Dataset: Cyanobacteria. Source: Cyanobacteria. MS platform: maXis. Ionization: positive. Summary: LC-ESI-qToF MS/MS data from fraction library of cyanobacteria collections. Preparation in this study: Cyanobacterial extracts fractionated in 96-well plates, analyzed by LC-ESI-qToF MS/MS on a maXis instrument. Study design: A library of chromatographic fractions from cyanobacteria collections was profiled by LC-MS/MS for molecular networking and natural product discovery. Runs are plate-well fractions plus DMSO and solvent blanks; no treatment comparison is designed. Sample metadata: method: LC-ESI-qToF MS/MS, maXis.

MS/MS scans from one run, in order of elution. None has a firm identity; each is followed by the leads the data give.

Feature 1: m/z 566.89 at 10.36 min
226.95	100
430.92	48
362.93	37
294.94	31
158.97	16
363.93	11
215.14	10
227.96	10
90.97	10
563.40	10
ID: Likely inorganic or metal-containing ion. (p = 0.80)

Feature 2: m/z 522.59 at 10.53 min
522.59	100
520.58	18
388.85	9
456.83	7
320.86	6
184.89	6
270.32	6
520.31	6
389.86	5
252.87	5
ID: Ion formula probably C36H76N+. A better scan would help confirm this.

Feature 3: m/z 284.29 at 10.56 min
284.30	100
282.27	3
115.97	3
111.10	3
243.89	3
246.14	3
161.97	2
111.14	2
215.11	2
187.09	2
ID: Ion formula probably C18H38NO+. A better scan would help confirm this.

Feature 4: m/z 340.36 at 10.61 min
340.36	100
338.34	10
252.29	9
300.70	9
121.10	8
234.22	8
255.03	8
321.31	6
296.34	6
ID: Ion formula probably C22H46NO+. This spectrum alone may not be enough to confirm it.

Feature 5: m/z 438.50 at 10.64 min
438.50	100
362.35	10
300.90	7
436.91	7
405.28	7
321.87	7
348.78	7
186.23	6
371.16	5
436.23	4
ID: Ion formula probably C30H64N+. A better scan would help confirm this.

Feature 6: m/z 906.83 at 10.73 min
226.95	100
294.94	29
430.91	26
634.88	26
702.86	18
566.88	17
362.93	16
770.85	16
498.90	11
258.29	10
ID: Likely salt cluster ion: C13H13O26Na14+. A better scan would help confirm this. (p = 0.88)

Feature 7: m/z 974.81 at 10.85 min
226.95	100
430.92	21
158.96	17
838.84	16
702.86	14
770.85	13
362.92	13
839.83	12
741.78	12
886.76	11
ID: Ion formula probably C63H108NO6+. A better scan would help confirm this.

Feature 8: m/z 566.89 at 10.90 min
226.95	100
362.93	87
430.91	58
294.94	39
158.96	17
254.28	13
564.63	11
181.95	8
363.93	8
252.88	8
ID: Likely inorganic or metal-containing ion. (p = 0.80)

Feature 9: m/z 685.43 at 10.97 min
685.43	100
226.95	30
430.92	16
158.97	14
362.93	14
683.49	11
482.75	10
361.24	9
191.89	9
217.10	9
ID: Ion formula probably C42H63NaO4P+. This ion alone may not settle the call.

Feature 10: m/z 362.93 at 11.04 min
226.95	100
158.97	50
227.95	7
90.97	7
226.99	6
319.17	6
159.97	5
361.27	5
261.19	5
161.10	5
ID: Likely inorganic or metal-containing ion. (p = 0.80)

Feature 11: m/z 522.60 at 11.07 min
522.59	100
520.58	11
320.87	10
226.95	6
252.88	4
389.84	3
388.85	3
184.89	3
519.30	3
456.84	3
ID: Ion formula probably C36H76N+. A better scan would help confirm this.

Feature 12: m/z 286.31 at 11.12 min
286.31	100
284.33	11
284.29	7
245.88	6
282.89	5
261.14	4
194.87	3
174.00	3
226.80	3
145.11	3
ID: Ion formula probably C18H40NO+. A better scan would help confirm this.

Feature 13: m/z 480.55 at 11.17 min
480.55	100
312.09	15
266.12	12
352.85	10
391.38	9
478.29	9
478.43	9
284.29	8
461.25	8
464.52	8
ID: Ion formula probably C33H70N+. A better scan would help confirm this.

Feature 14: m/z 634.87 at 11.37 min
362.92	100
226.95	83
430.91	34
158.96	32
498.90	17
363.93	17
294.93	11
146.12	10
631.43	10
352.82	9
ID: Likely inorganic or metal-containing ion. (p = 0.80)

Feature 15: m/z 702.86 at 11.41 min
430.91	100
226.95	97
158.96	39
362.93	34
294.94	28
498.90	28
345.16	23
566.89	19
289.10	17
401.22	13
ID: Likely salt cluster ion: C10H6O16F6Na9+. (p = 0.91)

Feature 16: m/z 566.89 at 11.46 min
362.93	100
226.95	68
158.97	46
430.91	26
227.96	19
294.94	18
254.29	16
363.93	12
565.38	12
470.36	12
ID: Likely inorganic or metal-containing ion. (p = 0.80)

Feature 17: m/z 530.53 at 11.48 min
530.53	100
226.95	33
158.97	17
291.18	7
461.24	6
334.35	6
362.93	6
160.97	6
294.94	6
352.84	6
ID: Ion formula probably C34H69NNaO+. This ion alone may not settle the call.

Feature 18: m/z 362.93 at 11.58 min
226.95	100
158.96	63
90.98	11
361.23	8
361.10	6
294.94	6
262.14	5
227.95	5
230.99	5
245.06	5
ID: Likely inorganic or metal-containing ion. (p = 0.80)

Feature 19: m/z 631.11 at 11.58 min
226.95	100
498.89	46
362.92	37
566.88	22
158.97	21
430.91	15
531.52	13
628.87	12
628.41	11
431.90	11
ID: Ion formula probably C27H28KO15+. This ion alone may not settle the call.

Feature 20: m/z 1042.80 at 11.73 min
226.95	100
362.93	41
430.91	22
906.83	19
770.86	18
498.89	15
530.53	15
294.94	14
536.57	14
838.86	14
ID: Ion formula probably C64H109NNaO8+. This ion alone may not settle the call.

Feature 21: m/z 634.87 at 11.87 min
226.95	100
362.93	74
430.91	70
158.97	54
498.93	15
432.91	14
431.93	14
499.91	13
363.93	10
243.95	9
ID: Likely inorganic or metal-containing ion. (p = 0.80)

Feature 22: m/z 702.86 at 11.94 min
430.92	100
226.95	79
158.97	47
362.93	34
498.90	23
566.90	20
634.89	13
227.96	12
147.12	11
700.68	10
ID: Likely salt cluster ion: C10H6O16F6Na9+. (p = 0.91)

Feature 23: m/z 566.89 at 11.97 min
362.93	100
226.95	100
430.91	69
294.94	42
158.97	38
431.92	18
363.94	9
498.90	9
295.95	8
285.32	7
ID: Likely inorganic or metal-containing ion. (p = 0.80)

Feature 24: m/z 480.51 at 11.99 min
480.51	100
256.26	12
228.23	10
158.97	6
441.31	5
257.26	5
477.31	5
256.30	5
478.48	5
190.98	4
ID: Ion formula probably C32H66NO+. A better scan would help confirm this.

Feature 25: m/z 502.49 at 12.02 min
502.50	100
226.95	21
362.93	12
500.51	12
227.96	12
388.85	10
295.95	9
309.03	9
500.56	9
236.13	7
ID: Ion formula probably C32H65NNaO+. This ion alone may not settle the call.

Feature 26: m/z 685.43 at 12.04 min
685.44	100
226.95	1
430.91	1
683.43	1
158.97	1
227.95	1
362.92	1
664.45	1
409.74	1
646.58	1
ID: Ion formula probably C42H63NaO4P+. This ion alone may not settle the call.

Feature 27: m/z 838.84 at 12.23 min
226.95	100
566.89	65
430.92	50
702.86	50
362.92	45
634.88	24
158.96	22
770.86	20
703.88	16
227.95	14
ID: Likely salt cluster ion: C12H8O20F6Na11+. (p = 0.92)

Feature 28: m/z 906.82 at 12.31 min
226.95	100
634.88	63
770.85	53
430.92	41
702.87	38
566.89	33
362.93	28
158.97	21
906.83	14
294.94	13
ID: Likely salt cluster ion: C13H13O26Na14+. (p = 0.50)

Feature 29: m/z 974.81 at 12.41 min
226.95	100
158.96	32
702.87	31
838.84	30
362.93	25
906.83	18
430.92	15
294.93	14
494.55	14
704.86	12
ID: Ion formula probably C63H108NO6+.

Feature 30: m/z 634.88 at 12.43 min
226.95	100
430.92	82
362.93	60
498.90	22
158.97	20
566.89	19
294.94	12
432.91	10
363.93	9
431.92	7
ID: Likely inorganic or metal-containing ion. (p = 0.80)

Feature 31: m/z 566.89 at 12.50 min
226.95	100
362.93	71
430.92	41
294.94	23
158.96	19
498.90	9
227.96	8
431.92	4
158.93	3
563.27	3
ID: Likely inorganic or metal-containing ion. (p = 0.80)
